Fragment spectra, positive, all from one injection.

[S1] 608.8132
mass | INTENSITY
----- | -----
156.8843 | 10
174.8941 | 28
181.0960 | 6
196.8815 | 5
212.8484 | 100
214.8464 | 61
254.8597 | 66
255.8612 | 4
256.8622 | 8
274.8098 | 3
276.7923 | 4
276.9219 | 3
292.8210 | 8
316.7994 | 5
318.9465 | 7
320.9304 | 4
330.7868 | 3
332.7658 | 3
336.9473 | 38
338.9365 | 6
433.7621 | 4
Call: Likely inorganic or metal-containing ion. (p = 0.65). tR 143 s.

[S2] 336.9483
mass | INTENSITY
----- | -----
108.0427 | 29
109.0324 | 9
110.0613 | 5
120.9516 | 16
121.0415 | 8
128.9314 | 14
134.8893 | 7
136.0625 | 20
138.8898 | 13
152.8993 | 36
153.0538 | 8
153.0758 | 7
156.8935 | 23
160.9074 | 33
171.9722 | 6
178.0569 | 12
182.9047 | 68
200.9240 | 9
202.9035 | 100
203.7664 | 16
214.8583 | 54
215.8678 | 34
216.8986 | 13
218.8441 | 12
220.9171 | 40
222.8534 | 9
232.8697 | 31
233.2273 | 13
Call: Likely inorganic or metal-containing ion. (p = 0.65). tR 161 s.

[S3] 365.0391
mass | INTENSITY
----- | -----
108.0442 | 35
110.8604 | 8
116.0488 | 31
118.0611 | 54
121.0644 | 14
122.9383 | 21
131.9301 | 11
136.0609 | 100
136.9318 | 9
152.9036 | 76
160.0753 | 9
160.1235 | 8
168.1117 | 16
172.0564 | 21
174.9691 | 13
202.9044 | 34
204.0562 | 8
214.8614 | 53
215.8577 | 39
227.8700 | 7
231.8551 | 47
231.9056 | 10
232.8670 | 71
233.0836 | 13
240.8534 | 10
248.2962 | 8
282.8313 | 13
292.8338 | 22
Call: Likely inorganic or metal-containing ion. (p = 0.65). tR 318 s.

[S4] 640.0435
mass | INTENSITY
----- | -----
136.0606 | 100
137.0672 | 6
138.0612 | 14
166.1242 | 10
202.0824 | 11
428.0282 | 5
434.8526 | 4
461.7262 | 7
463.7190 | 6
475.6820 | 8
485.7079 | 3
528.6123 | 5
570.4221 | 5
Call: Best ion formula, uncertain: C15H25N5O17P3+. (p = 0.69). tR 318 s.
Possible structures for C15H24N5O17P3 [M+H]+ (probability): ADP-ribose 1''-phosphate, Nc1ncnc2c1ncn2C1OC(COP(=O)(O)OP(=O)(O)OCC2OC(OP(=O)(O)O)C(O)C2O)C(O)C1O (0.10); ADP-ribose 2'-phosphate, Nc1ncnc2c1ncn2C1OC(COP(=O)(O)OP(=O)(O)OC2OC(CO)C(O)C2O)C(O)C1OP(=O)(O)O (0.04); something else (0.86)
Fragment ions: 136.0606: C4H10NO4+; 202.0824: C7H12N3O4+

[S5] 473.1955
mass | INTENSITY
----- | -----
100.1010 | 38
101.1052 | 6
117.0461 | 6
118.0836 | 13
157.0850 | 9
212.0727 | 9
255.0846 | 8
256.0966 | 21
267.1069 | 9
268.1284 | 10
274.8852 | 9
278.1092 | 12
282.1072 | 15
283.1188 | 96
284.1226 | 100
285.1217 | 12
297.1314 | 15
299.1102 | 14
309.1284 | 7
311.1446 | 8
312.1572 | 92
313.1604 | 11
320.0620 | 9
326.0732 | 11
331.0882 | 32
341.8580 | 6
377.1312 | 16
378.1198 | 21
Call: Best ion formula, uncertain: C22H29N6O4S+. (p = 0.69). tR 1094 s.
Possible structures for C22H28N6O4S [M+H]+ (probability): CCCc1nc(C)c2c(=O)[nH]c(-c3cc(S(=O)(=O)N4C=CN(C)CC4)ccc3OCC)nn12 (in silico) (0.13); something else (0.87)
Fragment ions: 157.0850: C8H13O3+; 256.0966: C15H14NO3+; 268.1284: C12H18N3O4+; 278.1092: C14H18N2O2S+•; 299.1102: C18H19O2S+; 331.0882: C17H17NO4S+•; 377.1312: C20H19N5OS+•

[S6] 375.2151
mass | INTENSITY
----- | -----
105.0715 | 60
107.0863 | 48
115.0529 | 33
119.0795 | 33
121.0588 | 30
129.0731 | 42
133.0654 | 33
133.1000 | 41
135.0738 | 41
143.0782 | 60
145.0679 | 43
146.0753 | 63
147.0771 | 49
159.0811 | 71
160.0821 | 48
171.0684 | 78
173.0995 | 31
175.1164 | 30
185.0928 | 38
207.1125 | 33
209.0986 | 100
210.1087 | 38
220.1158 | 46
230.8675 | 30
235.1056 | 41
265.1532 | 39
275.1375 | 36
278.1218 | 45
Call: The ion is C22H31O5+. This scan alone may not settle the call. Some main peaks are unassigned, so the spectrum may be mixed. tR 1257 s.

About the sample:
Species: Homo sapiens
Acquired on: 6530 QTOF
Sample: time: 0 h
Title: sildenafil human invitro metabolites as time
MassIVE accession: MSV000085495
